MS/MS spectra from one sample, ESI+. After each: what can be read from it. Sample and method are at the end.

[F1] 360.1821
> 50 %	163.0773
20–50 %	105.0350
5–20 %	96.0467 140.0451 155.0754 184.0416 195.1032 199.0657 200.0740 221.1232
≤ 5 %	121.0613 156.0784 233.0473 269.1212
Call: The ion is C20H26NO5+. This scan alone may not settle the call. Some main peaks are unassigned, so the spectrum may be mixed. It comes off at 92 s.

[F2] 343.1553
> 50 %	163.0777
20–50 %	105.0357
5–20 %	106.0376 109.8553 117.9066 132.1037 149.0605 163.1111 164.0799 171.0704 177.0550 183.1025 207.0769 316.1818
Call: The ion is C20H23O5+. Some main peaks are unassigned, so the spectrum may be mixed. It comes off at 93 s.

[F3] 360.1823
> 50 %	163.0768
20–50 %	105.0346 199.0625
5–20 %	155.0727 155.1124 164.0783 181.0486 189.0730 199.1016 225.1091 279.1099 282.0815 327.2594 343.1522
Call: Best ion formula, uncertain: C20H26NO5+. This scan alone may not settle the call. It comes off at 93 s.

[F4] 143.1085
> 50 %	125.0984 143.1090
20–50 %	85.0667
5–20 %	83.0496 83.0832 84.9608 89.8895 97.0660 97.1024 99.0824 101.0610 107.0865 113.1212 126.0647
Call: Mass differences fit H2O to 125.0984, 2 H2O to 107.0865, CH2O2 to 97.1024, C2H6O to 97.0660. Small ions: 83.0496 C5H7O+. No confident formula. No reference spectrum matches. It comes off at 94 s.

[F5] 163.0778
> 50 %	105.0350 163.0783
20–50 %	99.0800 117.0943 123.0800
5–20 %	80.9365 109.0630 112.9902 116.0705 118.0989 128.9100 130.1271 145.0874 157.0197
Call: No confident formula. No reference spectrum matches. It comes off at 94 s.

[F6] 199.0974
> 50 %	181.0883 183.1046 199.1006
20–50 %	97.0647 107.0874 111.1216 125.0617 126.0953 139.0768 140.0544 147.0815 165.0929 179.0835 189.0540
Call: Small ions: 97.0647 C6H9O+. No confident formula. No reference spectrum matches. It comes off at 95 s.

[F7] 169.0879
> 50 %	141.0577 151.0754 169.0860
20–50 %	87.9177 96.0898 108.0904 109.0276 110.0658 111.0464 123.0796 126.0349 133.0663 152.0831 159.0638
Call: Mass differences fit H2O to 151.0754, 2 H2O to 133.0663. No confident formula. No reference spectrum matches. It comes off at 96 s.

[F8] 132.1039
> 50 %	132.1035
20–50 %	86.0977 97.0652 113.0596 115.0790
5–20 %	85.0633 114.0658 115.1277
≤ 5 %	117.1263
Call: Mass differences fit H2O + NH3 to 97.0652, CH2O2 to 86.0977. No confident formula. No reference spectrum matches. It comes off at 99 s.

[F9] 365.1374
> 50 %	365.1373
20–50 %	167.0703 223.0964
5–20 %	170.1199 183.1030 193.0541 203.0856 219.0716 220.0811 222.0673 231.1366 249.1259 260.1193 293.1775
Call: Small ions: 167.0703 C9H11O3+. No confident formula. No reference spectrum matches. It comes off at 100 s.

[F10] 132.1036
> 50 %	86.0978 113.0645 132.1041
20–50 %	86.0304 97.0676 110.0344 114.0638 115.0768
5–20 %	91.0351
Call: Mass differences fit NH3 to 115.0768, CH2O2 to 86.0978. No confident formula. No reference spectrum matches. It comes off at 101 s.

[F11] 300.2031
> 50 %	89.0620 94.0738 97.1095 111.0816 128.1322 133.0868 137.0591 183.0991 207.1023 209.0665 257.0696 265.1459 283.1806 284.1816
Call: Best ion formula, uncertain: C12H30NO7+. This spectrum alone may not be enough to confirm it. Some main peaks are unassigned, so the spectrum may be mixed. It comes off at 105 s.

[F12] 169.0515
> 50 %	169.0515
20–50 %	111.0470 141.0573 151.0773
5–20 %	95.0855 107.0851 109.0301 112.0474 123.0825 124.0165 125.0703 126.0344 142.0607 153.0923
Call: Mass differences fit C2H4O2 to 109.0301. No confident formula. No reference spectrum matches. It comes off at 107 s.

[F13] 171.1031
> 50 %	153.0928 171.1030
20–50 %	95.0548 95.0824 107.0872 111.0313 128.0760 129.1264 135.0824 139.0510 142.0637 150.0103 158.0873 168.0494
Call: Mass differences fit H2O to 153.0928, 2 H2O to 135.0824, CH2O2 + H2O to 107.0872. Small ions: 142.0637 C10H8N+. No confident formula. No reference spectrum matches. It comes off at 109 s.

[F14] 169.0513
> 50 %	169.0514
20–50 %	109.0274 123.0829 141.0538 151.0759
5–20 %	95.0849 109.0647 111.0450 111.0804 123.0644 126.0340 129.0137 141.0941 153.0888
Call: Small ions: 109.0647 C7H9O+. No confident formula. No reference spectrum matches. It comes off at 110 s.

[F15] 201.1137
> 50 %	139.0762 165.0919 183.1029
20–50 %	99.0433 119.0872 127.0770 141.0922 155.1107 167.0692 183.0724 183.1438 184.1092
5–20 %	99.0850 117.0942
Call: Best ion formula, uncertain: C10H17O4+. This scan alone may not settle the call. It comes off at 110 s.

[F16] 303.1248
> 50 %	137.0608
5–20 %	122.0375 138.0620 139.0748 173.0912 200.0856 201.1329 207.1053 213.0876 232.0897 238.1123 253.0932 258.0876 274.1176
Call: Best ion formula, uncertain: C17H19O5+. This scan alone may not settle the call. It comes off at 110 s.

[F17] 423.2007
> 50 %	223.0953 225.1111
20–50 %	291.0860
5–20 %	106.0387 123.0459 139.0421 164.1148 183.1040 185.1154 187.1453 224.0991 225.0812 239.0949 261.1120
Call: Best ion formula, uncertain: C20H32NaO8+. This scan alone may not settle the call. It comes off at 111 s.
Fragment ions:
  225.1111 = C12H17O4+
  223.0953 = C12H15O4+
  185.1154 = C10H17O3+

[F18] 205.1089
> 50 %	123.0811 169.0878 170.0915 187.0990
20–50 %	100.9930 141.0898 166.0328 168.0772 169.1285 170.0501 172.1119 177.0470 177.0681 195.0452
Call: Mass differences fit 2 H2O to 169.0878. Small ions: 172.1119 C12H14N+. No confident formula. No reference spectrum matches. It comes off at 113 s.

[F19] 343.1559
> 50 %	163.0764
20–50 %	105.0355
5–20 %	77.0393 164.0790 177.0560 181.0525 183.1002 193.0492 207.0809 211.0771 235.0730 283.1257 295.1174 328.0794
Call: Best ion formula, uncertain: C20H23O5+. It comes off at 115 s.

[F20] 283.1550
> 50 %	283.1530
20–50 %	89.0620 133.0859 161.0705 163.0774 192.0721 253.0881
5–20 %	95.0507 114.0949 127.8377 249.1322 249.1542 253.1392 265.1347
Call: Best ion formula, uncertain: C15H23O5+. This spectrum alone may not be enough to confirm it. Some main peaks are unassigned, so the spectrum may be mixed. It comes off at 115 s.

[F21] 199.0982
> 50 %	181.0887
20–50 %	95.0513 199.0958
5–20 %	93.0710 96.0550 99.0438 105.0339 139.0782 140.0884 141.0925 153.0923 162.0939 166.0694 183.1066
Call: Mass differences fit CH2O2 to 153.0923. No confident formula. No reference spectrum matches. It comes off at 118 s.

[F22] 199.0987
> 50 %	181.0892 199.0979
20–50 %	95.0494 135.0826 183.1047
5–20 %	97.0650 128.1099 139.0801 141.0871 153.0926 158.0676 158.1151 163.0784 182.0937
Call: Mass differences fit CH2O2 to 153.0926, CH2O2 + H2O to 135.0826. Small ions: 97.0650 C6H9O+, 95.0494 C6H7O+. No confident formula. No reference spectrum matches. It comes off at 119 s.

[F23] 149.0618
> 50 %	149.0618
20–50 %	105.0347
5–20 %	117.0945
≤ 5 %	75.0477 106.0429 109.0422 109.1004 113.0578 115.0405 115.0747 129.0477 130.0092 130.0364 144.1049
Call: No confident formula. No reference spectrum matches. It comes off at 120 s.

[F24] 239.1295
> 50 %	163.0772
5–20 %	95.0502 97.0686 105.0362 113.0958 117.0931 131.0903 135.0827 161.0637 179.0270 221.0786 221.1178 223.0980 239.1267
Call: Best ion formula, uncertain: C13H19O4+. This scan alone may not settle the call. Some main peaks are unassigned, so the spectrum may be mixed. It comes off at 120 s.

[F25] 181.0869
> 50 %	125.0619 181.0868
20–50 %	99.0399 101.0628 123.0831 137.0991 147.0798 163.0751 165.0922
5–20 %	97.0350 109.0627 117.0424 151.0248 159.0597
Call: Mass differences fit H2O to 163.0751. No confident formula. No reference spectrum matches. It comes off at 122 s.

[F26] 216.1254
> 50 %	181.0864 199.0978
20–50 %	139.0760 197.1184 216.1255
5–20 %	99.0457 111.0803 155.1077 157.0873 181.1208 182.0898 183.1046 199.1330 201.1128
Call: Mass differences fit NH3 to 199.0978, H2O + NH3 to 181.0864. No confident formula. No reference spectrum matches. It comes off at 123 s.

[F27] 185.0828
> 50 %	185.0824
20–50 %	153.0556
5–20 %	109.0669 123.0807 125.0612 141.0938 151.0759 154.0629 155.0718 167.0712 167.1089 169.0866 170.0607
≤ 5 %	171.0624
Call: Mass differences fit H2O to 167.0712, CH2O to 155.0718, CH4O to 153.0556, C2H4O2 to 125.0612. Small ions: 123.0807 C8H11O+. No confident formula. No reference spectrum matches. It comes off at 124 s.

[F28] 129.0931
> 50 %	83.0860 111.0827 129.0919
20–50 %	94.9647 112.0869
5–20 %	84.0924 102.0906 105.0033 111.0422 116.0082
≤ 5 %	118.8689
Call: Mass differences fit H2O to 111.0827, CH2O2 to 83.0860. Small ions: 83.0860 C6H11+. No confident formula. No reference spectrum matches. It comes off at 125 s.

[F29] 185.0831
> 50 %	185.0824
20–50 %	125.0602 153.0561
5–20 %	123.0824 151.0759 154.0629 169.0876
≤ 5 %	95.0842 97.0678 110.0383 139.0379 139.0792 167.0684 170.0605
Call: Mass differences fit CH4O to 153.0561, C2H4O2 to 125.0602. Small ions: 125.0602 C7H9O2+. No confident formula. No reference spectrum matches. It comes off at 126 s.

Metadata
Sample origin: Homo sapiens
Instrument: maXis
Preparation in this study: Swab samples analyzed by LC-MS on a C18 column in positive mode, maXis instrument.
Material: skin swab, navel
Method: C18 column, positive mode, maXis
Data set: Surferbiome London
